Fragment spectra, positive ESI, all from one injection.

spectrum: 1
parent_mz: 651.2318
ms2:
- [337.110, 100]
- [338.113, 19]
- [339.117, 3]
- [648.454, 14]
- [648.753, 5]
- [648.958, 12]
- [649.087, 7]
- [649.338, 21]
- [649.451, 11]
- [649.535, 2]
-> Ranked ion formulas (unconfirmed): C31H39O15+ (score 0.10, explains 43%). Observed at 9.2 min.

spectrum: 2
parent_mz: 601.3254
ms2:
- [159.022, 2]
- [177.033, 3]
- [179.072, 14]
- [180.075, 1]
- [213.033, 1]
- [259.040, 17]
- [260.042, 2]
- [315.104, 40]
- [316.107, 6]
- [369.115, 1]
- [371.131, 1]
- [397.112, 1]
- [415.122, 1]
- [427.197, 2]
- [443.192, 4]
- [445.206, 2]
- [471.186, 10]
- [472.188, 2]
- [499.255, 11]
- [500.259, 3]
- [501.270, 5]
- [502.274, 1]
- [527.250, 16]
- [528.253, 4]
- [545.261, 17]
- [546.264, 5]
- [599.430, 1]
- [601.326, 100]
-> Neutral losses: C4H8 to 545.261. Ranked ion formulas (unconfirmed): C30H49O12+ (score 0.23, explains 94%). Observed at 8.2 min.

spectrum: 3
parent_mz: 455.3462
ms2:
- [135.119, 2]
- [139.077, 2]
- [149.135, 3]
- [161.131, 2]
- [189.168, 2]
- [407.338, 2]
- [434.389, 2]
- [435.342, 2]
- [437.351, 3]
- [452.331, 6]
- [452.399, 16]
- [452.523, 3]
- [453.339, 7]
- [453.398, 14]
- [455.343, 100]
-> Neutral losses: HF to 435.342. By mass alone: 135.119 C10H15+. Observed at 8.4 min.

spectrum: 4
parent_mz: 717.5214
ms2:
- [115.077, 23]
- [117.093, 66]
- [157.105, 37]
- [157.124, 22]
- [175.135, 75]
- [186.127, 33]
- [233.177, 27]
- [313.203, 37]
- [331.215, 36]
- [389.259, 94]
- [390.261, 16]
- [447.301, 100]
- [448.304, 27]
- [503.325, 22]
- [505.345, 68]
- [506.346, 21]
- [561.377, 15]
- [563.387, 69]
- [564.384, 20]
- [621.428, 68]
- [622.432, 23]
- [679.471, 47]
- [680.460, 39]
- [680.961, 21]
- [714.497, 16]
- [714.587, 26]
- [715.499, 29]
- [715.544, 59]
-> By mass alone: 157.124 C9H17O2+, 117.093 C6H13O2+, 115.077 C6H11O2+. Observed at 9.2 min.

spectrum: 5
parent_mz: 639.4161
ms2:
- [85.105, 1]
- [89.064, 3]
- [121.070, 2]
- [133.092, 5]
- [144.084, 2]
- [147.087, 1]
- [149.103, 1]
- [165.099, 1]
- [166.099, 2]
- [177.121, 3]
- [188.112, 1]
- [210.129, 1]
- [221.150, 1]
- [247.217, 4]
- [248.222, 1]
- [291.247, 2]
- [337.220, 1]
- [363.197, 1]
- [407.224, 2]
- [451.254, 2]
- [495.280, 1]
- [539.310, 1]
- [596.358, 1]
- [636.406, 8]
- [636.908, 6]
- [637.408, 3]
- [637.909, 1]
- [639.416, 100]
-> Best ion formula, uncertain: C33H60NaO10+. This ion alone may not settle the call. Observed at 6.9 min.

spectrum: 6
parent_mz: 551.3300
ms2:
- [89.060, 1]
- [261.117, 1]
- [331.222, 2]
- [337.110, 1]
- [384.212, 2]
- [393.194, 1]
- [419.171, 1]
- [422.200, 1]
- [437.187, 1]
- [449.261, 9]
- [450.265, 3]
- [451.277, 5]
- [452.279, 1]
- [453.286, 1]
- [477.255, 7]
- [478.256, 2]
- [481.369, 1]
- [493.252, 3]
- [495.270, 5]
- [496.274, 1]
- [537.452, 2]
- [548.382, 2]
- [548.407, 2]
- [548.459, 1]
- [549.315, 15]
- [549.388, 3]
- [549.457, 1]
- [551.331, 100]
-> Neutral losses: C4H8 to 495.270. By mass alone: 89.060 C4H9O2+. Observed at 8.4 min.

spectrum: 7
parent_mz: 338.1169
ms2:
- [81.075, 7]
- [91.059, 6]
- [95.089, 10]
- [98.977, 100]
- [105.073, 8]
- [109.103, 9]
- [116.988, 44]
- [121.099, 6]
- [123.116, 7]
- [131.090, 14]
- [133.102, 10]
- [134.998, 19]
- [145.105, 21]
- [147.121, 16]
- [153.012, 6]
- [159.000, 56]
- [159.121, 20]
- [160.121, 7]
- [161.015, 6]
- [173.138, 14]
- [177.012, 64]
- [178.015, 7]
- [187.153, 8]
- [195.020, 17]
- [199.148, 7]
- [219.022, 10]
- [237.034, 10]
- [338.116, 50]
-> Ranked ion formulas (unconfirmed): C15H20N3O4S+ (score 0.50, explains 85%). If right, neutral C15H19N3O4S, [M+H]+. Assuming C15H20N3O4S+: fragment formulas: 237.034 C10H9N2O3S+, 219.022 C10H7N2O2S+, 195.020 C8H7N2O2S+, 177.012 C8H5N2OS+, 153.012 C6H5N2OS+, 133.102 C10H13+, 131.090 C7H15S+, 123.116 C9H15+, 121.099 C4H13N2O2+, 105.073 C5H13S+, 91.059 C4H11S+. Observed at 7.7 min.

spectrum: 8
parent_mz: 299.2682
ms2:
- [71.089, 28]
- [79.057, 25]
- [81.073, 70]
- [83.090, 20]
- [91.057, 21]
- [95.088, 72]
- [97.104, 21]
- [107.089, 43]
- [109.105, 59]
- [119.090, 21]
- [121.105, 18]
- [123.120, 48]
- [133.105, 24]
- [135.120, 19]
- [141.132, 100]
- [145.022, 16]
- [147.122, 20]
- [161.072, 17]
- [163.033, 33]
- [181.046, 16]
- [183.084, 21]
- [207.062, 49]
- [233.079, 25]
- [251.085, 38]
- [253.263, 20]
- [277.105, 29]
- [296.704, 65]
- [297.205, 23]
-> Neutral losses: CH2O2 to 253.263. Observed at 7.3 min.

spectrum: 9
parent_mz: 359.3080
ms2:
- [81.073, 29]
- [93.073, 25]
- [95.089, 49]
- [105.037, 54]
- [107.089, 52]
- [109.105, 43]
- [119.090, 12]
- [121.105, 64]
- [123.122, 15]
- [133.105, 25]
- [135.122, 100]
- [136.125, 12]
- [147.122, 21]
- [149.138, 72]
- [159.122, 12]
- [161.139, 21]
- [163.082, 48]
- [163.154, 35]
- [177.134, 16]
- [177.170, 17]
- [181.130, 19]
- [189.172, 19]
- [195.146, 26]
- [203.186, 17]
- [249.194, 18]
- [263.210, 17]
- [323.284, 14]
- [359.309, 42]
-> Neutral losses: 2 H2O to 323.284. By mass alone: 163.154 C6H19N4O+. Observed at 6.9 min.

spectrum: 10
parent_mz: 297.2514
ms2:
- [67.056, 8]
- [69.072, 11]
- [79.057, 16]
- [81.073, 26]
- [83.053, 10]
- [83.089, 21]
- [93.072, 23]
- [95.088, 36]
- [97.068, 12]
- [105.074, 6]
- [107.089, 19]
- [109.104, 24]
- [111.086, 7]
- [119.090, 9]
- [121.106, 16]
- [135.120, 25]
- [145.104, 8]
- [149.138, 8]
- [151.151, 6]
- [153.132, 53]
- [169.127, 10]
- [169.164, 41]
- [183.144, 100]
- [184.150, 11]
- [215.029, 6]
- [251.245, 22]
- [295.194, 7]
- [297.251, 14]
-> Neutral losses: CH2O2 to 251.245. By mass alone: 149.138 C5H17N4O+, 93.072 C7H9+. Observed at 7.1 min.

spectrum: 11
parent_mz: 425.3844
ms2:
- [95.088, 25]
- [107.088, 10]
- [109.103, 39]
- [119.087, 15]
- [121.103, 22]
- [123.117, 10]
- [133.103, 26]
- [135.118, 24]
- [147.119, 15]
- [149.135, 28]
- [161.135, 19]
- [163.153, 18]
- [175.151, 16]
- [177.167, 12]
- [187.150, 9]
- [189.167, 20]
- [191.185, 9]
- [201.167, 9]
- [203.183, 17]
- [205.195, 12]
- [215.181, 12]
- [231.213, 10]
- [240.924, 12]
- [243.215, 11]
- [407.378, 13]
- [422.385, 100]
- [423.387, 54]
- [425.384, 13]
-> By mass alone: 135.118 C10H15+, 121.103 C9H13+, 109.103 C8H13+. Observed at 9.1 min.

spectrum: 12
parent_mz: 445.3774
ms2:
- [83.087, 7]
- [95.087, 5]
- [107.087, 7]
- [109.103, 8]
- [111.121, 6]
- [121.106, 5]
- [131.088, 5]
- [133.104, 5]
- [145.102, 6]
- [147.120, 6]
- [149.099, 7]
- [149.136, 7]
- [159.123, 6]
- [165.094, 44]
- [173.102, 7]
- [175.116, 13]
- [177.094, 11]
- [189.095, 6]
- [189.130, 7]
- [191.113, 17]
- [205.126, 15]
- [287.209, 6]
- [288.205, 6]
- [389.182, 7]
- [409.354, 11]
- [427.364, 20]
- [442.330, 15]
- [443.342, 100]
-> Neutral losses: H2O to 427.364, 2 H2O to 409.354. By mass alone: 109.103 C8H13+, 107.087 C8H11+, 83.087 C6H11+. Observed at 8.3 min.

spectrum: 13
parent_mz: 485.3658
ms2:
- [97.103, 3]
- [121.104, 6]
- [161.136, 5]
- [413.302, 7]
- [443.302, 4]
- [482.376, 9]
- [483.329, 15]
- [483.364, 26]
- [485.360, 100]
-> Best ion formula, uncertain: C29H50NaO4+. This ion alone may not settle the call. Observed at 8.3 min.

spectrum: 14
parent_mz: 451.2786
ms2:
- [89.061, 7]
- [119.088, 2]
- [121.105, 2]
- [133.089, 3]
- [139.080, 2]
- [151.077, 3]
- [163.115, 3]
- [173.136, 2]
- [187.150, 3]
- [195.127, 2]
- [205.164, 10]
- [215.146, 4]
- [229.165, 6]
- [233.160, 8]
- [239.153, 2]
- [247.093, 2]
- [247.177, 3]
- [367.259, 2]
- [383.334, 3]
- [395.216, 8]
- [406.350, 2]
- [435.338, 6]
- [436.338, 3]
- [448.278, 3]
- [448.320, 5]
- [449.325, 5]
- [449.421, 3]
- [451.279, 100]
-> Neutral losses: C4H8 to 395.216. By mass alone: 89.061 C4H9O2+. Observed at 7.8 min.

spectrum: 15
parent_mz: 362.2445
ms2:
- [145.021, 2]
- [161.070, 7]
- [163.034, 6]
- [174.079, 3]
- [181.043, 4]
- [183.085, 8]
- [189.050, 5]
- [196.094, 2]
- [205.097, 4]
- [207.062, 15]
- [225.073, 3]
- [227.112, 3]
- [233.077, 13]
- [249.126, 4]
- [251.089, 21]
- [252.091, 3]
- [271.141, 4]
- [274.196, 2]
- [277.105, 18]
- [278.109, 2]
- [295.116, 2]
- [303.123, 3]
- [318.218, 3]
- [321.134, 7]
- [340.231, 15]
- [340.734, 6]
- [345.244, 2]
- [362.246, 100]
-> Best ion formula, uncertain: C20H37KNO2+. This ion alone may not settle the call. Observed at 7.2 min.

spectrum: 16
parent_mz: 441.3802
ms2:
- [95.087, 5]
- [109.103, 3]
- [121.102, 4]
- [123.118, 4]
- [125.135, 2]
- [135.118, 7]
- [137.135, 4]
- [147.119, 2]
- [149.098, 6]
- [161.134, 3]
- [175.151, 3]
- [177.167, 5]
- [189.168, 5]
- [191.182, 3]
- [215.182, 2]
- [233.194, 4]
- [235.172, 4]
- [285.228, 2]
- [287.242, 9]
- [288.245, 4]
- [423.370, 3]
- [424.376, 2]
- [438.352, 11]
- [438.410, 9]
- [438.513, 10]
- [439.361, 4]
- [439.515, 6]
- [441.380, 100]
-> Neutral losses: H2O to 423.370. By mass alone: 135.118 C10H15+, 123.118 C9H15+, 121.102 C9H13+, 95.087 C7H11+. Observed at 8.9 min.

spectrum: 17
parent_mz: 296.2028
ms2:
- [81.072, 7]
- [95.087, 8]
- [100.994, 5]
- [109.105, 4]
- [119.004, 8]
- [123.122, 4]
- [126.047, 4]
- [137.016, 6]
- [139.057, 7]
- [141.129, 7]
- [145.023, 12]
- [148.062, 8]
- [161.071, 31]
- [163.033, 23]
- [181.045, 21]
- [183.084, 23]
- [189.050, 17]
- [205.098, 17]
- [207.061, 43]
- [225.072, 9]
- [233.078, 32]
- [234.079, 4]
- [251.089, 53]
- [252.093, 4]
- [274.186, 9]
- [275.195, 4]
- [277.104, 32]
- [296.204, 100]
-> By mass alone: 141.129 C9H17O+, 95.087 C7H11+. Observed at 7.3 min.

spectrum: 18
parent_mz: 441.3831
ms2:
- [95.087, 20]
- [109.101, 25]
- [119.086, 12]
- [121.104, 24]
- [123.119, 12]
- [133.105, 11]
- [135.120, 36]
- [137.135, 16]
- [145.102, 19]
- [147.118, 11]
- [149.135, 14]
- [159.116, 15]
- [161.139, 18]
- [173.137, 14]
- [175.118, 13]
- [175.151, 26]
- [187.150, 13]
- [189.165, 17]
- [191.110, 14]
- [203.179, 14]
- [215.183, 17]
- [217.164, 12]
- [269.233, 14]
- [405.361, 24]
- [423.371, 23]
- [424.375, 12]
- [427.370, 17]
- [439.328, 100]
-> Neutral losses: H2O to 423.371, 2 H2O to 405.361. By mass alone: 123.119 C9H15+, 95.087 C7H11+. Observed at 8.3 min.

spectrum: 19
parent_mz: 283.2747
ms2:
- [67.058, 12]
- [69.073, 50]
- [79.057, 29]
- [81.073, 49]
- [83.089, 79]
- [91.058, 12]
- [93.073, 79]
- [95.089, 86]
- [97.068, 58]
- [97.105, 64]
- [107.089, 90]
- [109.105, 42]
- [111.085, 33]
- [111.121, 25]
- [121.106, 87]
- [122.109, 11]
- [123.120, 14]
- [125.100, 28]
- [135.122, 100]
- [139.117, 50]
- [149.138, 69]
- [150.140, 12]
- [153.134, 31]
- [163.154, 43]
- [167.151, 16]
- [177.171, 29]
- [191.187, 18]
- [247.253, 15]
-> Neutral losses: 2 H2O to 247.253. Observed at 7.1 min.

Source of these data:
Organism: Homo sapiens
MS platform: impact
Run details: material: Urine; method: C18 RP-UHPLC, positive mode, Bruker Maxis Impact
Study: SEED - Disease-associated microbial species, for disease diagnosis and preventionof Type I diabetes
